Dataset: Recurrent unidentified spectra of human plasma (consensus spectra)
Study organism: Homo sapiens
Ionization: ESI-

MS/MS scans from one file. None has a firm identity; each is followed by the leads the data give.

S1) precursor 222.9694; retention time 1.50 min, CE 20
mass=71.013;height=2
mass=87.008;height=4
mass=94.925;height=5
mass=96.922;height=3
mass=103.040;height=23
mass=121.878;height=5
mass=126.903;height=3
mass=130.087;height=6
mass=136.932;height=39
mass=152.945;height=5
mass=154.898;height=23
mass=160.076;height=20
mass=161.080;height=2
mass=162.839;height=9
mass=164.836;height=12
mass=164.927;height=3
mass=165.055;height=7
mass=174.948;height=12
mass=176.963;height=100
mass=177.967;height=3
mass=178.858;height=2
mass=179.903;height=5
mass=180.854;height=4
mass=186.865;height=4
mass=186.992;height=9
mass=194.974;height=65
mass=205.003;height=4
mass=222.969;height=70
Likely inorganic or metal-containing ion.

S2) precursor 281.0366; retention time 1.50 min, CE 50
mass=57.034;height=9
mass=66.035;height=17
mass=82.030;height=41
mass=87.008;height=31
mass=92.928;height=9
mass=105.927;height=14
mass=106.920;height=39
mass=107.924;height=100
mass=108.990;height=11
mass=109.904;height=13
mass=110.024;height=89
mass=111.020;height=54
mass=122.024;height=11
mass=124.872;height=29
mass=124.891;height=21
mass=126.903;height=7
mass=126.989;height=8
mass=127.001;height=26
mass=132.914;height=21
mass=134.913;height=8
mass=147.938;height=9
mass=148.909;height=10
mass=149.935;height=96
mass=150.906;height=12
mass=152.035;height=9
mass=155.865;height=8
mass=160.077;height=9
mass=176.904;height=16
Likely inorganic or metal-containing ion.

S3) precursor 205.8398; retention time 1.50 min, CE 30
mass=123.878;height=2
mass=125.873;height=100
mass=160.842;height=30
Likely inorganic or metal-containing ion.

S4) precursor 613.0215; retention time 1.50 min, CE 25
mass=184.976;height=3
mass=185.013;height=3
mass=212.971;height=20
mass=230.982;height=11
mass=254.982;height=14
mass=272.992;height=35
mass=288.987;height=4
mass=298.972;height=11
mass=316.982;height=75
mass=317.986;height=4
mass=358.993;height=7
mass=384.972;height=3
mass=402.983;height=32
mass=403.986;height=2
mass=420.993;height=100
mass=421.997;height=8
Likely inorganic or metal-containing ion. This scan alone may not settle the call.

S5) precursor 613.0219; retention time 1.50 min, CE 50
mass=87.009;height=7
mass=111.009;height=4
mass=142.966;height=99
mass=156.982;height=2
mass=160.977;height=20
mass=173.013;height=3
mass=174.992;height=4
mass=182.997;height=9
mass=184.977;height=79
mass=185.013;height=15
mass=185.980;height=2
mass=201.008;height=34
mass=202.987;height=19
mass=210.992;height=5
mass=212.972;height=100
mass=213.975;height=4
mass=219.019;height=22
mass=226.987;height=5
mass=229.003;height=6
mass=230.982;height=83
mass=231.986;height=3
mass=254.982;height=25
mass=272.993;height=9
Likely inorganic or metal-containing ion.

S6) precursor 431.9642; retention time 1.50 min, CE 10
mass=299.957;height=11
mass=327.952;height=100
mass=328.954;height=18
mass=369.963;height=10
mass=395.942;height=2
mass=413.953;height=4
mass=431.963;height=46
Likely inorganic or metal-containing ion. This scan alone may not settle the call.

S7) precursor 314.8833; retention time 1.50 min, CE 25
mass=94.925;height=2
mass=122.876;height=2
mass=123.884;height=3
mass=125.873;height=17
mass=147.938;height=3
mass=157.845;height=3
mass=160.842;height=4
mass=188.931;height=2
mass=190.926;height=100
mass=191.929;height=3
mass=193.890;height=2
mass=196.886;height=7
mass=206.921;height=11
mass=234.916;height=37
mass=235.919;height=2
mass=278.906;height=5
Likely inorganic or metal-containing ion.

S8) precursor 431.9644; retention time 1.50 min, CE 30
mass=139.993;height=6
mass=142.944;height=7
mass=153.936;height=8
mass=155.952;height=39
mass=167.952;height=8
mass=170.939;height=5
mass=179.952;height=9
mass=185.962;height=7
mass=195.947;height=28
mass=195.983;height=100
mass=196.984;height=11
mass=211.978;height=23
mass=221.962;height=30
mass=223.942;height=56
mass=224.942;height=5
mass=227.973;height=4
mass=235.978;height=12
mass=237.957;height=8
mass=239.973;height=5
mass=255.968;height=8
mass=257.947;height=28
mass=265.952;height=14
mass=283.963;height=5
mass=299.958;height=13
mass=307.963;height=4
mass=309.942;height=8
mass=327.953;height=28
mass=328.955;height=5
Likely inorganic or metal-containing ion.
